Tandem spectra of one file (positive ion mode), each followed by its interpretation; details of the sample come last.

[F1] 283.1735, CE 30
strong (>30%): 45.0349 [C2H5O+] 73.0289 [C3H5O2+] 89.0589 [C4H9O2+ (C8H18O5 lost)] 99.0448 [C5H7O2+ (C7H20O5 lost)]
medium (5-30%): 55.0175 [C3H3O+] 89.0798 121.0226 134.1591 171.8714 192.8749
Result: Tentatively Hexaethylene glycol, OCCOCCOCCOCCOCCOCCO (C12H26O7, [M+H]+). This ion alone may not settle the call. Retention time: 249 s.

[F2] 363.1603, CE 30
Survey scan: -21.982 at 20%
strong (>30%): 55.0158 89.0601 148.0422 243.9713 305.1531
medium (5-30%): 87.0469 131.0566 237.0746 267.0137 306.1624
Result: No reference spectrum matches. Formula: undetermined. Low-mass fragments fit 89.0601 C4H9O2+. Retention time: 259 s.

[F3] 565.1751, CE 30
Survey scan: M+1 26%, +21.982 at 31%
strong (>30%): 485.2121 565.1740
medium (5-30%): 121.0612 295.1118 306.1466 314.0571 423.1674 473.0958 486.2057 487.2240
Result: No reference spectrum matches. Formula: undetermined. Mass differences fit HPO3 to 485.2121. Retention time: 314 s.

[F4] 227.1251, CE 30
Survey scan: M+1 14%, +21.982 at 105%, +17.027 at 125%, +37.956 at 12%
strong (>30%): 45.0341 [C2H5O+ (C10H14O3 lost)] 77.0390 [C6H5+ (C6H14O4 lost)]
medium (5-30%): 51.0242 [C4H3+ (C8H16O4 lost)] 78.0414 91.0536 [C7H7+ (C5H12O4 lost)] 93.0699 [C7H9+ (C5H10O4 lost)] 103.0537 [C8H7+ (C4H12O4 lost)] 121.0647 [C8H9O+ (C4H10O3 lost)]
weak (<5%): 67.0529 [C5H7+ (C7H12O4 lost)] 189.0253
Result: Best ion formula, uncertain: C12H19O4+. A better scan would help confirm this. Retention time: 327 s.

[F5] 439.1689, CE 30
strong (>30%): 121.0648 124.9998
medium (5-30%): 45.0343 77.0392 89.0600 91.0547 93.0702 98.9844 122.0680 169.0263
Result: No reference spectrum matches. Ranked ion formulas (unconfirmed): C20H27N2O9+ (89% of fragment height). Low-mass fragments fit 93.0702 C7H9+, 91.0547 C7H7+, 89.0600 C4H9O2+, 77.0392 C6H5+, 45.0343 C2H5O+. Retention time: 304 s.

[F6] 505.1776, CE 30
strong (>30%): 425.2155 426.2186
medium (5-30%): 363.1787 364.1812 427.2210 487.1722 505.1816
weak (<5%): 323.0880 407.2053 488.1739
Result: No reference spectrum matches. Formula: undetermined. Mass differences fit H2O to 487.1722, HPO3 to 425.2155. Retention time: 309 s.

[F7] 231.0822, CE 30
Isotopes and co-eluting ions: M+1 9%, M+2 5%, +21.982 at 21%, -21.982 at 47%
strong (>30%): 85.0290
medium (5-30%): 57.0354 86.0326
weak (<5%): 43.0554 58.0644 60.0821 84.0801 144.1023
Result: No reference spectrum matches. Formula: undetermined. Low-mass fragments fit 85.0290 C4H5O2+. Retention time: 227 s.

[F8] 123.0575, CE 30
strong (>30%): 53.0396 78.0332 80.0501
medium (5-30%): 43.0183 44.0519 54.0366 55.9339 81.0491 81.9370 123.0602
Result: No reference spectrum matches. Formula: undetermined. Low-mass fragments fit 80.0501 C5H6N+, 53.0396 C4H5+, 43.0183 C2H3O+. Retention time: 81 s.

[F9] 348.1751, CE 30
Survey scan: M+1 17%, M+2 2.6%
strong (>30%): 86.0968 [C5H12N+]
medium (5-30%): 69.0705 [C5H9+] 84.0449 [C4H6NO+] 87.1000 102.0542 [C4H8NO2+] 106.0505 [C3H8NO3+]
weak (<5%): 44.0505 60.0447 199.0717 217.0825 [C8H13N2O5+ (C6H13NO2 lost)]
Result: Tentatively Ile-Glu-Ser, CCC(C)C(N)C(=O)NC(CCC(=O)O)C(=O)NC(CO)C(=O)O or a related isomer (C14H25N3O7, [M+H]+). Likely class: Polypeptides. Retention time: 136 s.
Chance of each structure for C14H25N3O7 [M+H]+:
- Ile-Glu-Ser, CCC(C)C(N)C(=O)NC(CCC(=O)O)C(=O)NC(CO)C(=O)O: 0.55
- Leu-Glu-Ser, CC(C)CC(N)C(=O)NC(CCC(=O)O)C(=O)NC(CO)C(=O)O: 0.05
- other: 0.40

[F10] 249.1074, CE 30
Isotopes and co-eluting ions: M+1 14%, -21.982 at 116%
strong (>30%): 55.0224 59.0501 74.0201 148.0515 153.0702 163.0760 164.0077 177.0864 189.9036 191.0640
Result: The ion is C12H18NaO4+. This ion alone may not settle the call. Much of the strong signal is not assigned to this ion. Retention time: 326 s.

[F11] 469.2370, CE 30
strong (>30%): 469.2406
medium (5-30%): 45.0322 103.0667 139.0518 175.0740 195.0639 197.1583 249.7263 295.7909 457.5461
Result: The ion is C22H38NaO9+. This ion alone may not settle the call. Retention time: 340 s.

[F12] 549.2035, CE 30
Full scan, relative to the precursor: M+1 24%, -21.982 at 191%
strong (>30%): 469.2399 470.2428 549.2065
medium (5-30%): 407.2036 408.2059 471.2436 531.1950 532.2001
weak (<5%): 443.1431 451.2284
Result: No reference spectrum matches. Formula: undetermined. Mass differences fit H2O to 531.1950, HPO3 to 469.2399. Retention time: 312 s.

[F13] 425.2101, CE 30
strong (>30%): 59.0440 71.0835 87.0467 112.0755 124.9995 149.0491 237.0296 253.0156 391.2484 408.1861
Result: Best ion formula, uncertain: C20H34NaO8+. This ion alone may not settle the call. Much of the strong signal is not assigned to this ion. Retention time: 343 s.

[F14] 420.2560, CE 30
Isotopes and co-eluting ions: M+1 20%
strong (>30%): 45.0341 [C2H5O+] 89.0599 [C4H9O2+] 121.0648 [C8H9O+]
medium (5-30%): 77.0383 [C6H5+ phenyl] 91.0564 93.0701 [C7H9+] 122.0686 133.0849 [C6H13O3+] 147.0791 [C10H11O+] 165.0917 [C10H13O2+]
Result: Likely OCCOCCOCCOCCOCCOCCOCCOc1ccccc1 (C20H34O8, [M+NH4]+). Likely class: Phenol ethers. Retention time: 336 s.
Chance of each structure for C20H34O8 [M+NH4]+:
- OCCOCCOCCOCCOCCOCCOCCOc1ccccc1: 0.73
- other: 0.27

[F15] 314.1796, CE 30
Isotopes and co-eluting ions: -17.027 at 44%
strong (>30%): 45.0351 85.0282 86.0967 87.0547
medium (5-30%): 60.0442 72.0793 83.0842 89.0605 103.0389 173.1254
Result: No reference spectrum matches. Formula: undetermined. Low-mass fragments fit 103.0389 C4H7O3+, 89.0605 C4H9O2+, 87.0547 C3H7N2O+, 86.0967 C5H12N+, 83.0842 C6H11+, 60.0442 C2H6NO+, 45.0351 C2H5O+. Retention time: 252 s.

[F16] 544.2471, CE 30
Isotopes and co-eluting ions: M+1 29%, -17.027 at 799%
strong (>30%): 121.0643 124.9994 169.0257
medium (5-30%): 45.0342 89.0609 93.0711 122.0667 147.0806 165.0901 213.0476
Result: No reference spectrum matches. Formula: undetermined. Low-mass fragments fit 93.0711 C7H9+, 89.0609 C4H9O2+, 45.0342 C2H5O+. Retention time: 313 s.

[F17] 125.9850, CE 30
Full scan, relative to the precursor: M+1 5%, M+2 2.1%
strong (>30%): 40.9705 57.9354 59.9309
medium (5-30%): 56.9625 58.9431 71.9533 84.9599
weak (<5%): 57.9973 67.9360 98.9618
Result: Likely inorganic or metal-containing ion. Retention time: 576 s.

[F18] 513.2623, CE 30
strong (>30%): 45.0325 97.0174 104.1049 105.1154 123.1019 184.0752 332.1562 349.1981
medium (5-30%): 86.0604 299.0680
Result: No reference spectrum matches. Formula: undetermined. Low-mass fragments fit 86.0604 C4H8NO+, 45.0325 C2H5O+. Retention time: 341 s.

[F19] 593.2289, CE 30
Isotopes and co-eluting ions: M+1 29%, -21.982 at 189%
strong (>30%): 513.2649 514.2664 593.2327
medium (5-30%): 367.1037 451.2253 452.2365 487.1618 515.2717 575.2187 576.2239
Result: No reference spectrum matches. Formula: undetermined. Mass differences fit H2O to 575.2187, HPO3 to 513.2649. Retention time: 316 s.

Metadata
Acquired on: Agilent 6530 QTOF
Study design: Male mice were fed a low-fat diet, a high-fat diet, or a high-fat diet followed by reversal to low-fat diet. Serum metabolomes and lipidomes were profiled to test whether obesity and weight loss cause reversible metabolic changes.
Run type: pooled QC
Method: metabolomics, positive mode, reversed phase C18, Agilent 6530 QTOF
Sample: chromatography: Reversed phase; Agilent ZORBAX Eclipse Plus C18 (50 x 2.1mm,1.8um); material: Blood (serum)
Project: A multi-omic census reveals obesity-associated microRNA miR-let-7 as novel instigator of adipose mitochondrial dysfunction and of intergenerational metabolic decline.
